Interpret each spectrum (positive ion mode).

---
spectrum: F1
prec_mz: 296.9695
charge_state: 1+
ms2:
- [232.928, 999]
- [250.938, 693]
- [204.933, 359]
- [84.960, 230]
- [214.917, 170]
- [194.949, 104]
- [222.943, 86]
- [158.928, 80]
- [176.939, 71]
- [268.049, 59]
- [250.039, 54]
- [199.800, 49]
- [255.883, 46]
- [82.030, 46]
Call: Reads as inorganic or metal-containing ion. RT = 4.2 min

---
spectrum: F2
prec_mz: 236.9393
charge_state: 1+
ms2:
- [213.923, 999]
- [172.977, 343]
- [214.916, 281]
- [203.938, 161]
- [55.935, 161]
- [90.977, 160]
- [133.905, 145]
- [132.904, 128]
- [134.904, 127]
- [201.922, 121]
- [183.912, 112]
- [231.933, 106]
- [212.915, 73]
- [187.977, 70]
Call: Reads as inorganic or metal-containing ion. RT = 4.1 min

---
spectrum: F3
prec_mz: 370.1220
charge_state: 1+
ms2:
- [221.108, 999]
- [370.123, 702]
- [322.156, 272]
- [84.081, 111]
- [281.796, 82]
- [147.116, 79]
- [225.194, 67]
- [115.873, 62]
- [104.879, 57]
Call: Likely formula C19H19N3O3S ([M+H]+, ion C19H20N3O3S+). A better scan would help confirm this. RT = 4.2 min.
Peak assignments: m/z 84.081 C5H10N+ | m/z 147.116 C11H15+ | m/z 221.108 C15H13N2+ | m/z 370.123 C19H20N3O3S+ (precursor)
Possible structures for C19H19N3O3S [M+H]+ (probability): 18% O=C(O)CN1CCN(C2=Nc3ccccc3S(=O)c3ccccc32)CC1 (in silico) | 82% not listed

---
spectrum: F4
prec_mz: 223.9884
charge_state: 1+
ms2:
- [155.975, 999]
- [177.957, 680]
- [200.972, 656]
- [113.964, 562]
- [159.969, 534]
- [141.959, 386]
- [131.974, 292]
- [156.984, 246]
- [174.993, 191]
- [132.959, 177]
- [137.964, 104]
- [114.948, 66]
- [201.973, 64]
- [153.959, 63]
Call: Reads as inorganic or metal-containing ion. RT = 4.1 min

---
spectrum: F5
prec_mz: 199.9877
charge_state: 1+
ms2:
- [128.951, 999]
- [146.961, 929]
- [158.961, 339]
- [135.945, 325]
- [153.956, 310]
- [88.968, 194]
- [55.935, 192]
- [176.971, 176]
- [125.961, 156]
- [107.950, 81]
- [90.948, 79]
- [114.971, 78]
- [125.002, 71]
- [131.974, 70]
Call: Reads as inorganic or metal-containing ion. RT = 4.2 min

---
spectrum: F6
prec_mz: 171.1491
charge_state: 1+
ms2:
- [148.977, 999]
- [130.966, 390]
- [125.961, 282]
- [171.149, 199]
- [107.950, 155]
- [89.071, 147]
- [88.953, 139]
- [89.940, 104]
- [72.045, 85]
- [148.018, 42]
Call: Tentative composition C9H19N2O+. Some main peaks are unassigned, so the spectrum may be mixed. RT = 4.1 min

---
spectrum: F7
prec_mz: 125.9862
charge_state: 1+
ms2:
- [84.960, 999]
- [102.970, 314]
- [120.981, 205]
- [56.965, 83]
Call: Reads as calcium adduct ion (CaC3H4NO2+). RT = 4.1 min

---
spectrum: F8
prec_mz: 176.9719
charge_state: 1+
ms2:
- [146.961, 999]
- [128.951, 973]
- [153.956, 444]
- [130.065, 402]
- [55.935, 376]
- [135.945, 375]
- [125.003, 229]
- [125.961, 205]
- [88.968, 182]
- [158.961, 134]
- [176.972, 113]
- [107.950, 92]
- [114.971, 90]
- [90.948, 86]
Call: Reads as inorganic or metal-containing ion. RT = 4.2 min

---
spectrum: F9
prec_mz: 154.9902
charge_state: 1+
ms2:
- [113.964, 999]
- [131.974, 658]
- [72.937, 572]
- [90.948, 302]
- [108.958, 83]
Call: Reads as inorganic or metal-containing ion. RT = 4.3 min

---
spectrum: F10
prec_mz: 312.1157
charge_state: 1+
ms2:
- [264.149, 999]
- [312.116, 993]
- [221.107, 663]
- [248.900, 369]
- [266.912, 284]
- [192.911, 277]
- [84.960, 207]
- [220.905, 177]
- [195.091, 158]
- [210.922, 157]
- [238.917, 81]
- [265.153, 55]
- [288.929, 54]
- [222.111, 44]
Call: [M+H]+ of C17H17N3OS, probably 6-piperazin-1-ylbenzo[b][1,4]benzothiazepine 11-oxide, O=S1c2ccccc2N=C(N2CCNCC2)c2ccccc21. A better scan would help confirm this. RT = 4.1 min.
Peak assignments: m/z 195.091 C13H11N2+ | m/z 221.107 C15H13N2+ loss of C2H5NOS | m/z 264.149 C17H18N3+ loss of OS | m/z 312.116 C17H18N3OS+ (precursor)
Possible structures for C17H17N3OS [M+H]+ (probability): 72% 6-piperazin-1-ylbenzo[b][1,4]benzothiazepine 11-oxide, O=S1c2ccccc2N=C(N2CCNCC2)c2ccccc21 | 28% not listed

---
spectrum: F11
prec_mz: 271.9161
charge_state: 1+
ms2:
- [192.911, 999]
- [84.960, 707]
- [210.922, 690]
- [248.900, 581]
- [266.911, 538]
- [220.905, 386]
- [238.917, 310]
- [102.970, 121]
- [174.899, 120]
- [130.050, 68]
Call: Reads as inorganic or metal-containing ion. RT = 4.2 min

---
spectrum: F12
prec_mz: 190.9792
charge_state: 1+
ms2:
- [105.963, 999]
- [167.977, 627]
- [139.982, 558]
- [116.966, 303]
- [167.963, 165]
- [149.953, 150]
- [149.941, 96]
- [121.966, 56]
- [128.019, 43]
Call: Reads as inorganic or metal-containing ion. RT = 4.2 min

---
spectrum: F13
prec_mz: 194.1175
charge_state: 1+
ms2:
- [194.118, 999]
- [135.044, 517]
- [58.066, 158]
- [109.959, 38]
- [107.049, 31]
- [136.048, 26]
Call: Likely formula C11H16NO2 ([M]+, ion C11H16NO2+). RT = 4.2 min.
Peak assignments: m/z 58.066 C3H8N+ | m/z 107.049 C7H7O+ loss of C4H9NO | m/z 135.044 C8H7O2+ loss of C3H9N | m/z 194.118 C11H16NO2+ (precursor)
Possible structures for C11H16NO2 [M]+ (probability): 56% (4-carboxyphenyl)methyl-trimethylazanium, C[N+](C)(C)Cc1ccc(C(=O)O)cc1 | 6% (3-carboxyphenyl)methyl-trimethylazanium, C[N+](C)(C)Cc1cccc(C(=O)O)c1 | 38% not listed

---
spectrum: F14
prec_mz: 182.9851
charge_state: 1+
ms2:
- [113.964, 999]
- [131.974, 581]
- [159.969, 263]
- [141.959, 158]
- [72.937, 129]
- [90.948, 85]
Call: Reads as inorganic or metal-containing ion. RT = 4.1 min

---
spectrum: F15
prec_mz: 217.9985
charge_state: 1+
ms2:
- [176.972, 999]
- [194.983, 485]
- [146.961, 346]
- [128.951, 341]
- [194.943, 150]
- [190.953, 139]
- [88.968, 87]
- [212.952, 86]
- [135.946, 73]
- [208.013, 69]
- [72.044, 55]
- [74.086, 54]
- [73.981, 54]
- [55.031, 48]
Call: Reads as inorganic or metal-containing ion. RT = 4.1 min

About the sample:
Organism or sample type: Homo sapiens
Mass spectrometer: Q Exactive
Study design: NIST SRM-1950 human plasma reference material was extracted with 80% ethanol and run on five different C18 UHPLC columns with a Q-Exactive. The design compares column chemistry and particle size across a serial dilution series.
Method: Kinetex 1.7 um C18
Material: serum (NIST SRM 1950)
Dose: dilution factor 5
Extract: 80% ethanol
Title: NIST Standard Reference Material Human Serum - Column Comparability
Tags: GNPS, NIST, Serum, Chromatography
